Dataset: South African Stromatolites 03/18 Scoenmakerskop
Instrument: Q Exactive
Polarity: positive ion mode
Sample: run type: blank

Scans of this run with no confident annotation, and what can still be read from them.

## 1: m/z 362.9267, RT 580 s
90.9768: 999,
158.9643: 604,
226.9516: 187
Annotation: Probably not a sample metabolite as such: salt cluster ion, C5H5O10Na6+.

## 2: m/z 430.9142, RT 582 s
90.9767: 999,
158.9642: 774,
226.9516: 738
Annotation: Probably not a sample metabolite as such: salt cluster ion, C6H6O12Na7+.

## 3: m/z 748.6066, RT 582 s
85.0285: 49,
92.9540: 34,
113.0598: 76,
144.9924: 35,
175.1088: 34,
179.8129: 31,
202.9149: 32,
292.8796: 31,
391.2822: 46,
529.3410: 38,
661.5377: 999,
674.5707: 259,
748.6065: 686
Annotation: Tentative composition C43H83NNaO7+.

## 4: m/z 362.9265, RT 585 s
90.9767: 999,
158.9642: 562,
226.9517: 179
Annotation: Reads as inorganic or metal-containing ion.

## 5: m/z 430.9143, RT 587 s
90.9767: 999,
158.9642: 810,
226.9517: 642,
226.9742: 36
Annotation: Probably not a sample metabolite as such: salt cluster ion, C6H6O12Na7+.

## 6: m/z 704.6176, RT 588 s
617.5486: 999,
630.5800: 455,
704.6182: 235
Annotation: Formula candidates: C44H82NO5+ (74% of fragment height). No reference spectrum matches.

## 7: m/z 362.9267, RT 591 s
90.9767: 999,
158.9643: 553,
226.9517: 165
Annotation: Probably not a sample metabolite as such: salt cluster ion, C5H5O10Na6+.

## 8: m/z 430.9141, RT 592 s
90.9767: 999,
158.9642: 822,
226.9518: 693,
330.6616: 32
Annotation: Probably not a sample metabolite as such: salt cluster ion, C6H6O12Na7+.

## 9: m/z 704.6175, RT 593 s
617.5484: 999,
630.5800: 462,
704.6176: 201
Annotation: Formula candidates: C44H82NO5+ (75% of fragment height). Top candidate: [M+NH4]+ of C44H78O5. Under C44H82NO5+: main product ions: 630.5800 C41H76NO3+, 617.5484 C40H73O4+. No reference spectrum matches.

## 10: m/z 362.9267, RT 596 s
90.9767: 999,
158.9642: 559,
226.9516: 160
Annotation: Probably not a sample metabolite as such: salt cluster ion, C5H5O10Na6+.

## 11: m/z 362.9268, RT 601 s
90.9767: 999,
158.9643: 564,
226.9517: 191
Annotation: Reads as inorganic or metal-containing ion.

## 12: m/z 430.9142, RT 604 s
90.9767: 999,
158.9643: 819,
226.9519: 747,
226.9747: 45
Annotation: Probably not a sample metabolite as such: salt cluster ion, C6H6O12Na7+.

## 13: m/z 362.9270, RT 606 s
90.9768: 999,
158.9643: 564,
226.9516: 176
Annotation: Probably not a sample metabolite as such: salt cluster ion, C5H5O10Na6+.

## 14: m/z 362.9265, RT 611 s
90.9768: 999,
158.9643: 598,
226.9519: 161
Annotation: Probably not a sample metabolite as such: salt cluster ion, C5H5O10Na6+.

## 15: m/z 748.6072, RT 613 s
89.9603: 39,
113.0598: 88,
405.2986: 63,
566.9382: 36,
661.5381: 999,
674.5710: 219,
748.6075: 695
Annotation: Tentative composition C43H83NNaO7+.

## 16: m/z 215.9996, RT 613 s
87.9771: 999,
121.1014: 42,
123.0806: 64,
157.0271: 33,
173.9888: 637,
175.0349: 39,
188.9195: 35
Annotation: Losses from the precursor: C2H2O to 173.9888. No confident formula. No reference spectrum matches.

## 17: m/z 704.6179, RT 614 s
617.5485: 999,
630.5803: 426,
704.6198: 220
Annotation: Formula candidates: C44H82NO5+ (76% of fragment height). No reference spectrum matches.

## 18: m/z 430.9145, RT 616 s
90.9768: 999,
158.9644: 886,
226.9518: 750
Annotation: Probably not a sample metabolite as such: salt cluster ion, C6H6O12Na7+.

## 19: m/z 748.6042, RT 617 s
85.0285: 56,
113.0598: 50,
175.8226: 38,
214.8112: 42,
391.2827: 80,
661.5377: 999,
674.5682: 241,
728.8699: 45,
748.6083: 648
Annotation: Tentative composition C43H83NNaO7+.

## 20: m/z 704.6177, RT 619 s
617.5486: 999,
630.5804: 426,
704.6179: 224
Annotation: Formula candidates: C44H82NO5+ (75% of fragment height). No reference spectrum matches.

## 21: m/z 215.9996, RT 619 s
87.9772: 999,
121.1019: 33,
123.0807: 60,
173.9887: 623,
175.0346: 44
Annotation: Losses from the precursor: C2H2O to 173.9887. No confident formula. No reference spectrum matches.

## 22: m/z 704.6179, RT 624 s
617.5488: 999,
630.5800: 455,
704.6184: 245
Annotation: Formula candidates: C44H82NO5+ (74% of fragment height). Under C44H82NO5+: peaks explained: 630.5800 C41H76NO3+, 617.5488 C40H73O4+. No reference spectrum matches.

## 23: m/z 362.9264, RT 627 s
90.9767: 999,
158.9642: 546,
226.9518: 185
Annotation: Reads as inorganic or metal-containing ion.

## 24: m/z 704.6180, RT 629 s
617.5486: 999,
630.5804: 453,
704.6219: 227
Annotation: Formula candidates: C44H82NO5+ (74% of fragment height). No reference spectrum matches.

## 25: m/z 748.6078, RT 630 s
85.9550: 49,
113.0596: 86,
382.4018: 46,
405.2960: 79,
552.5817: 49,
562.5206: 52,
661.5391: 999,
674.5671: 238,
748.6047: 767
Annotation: Tentative composition C43H83NNaO7+.
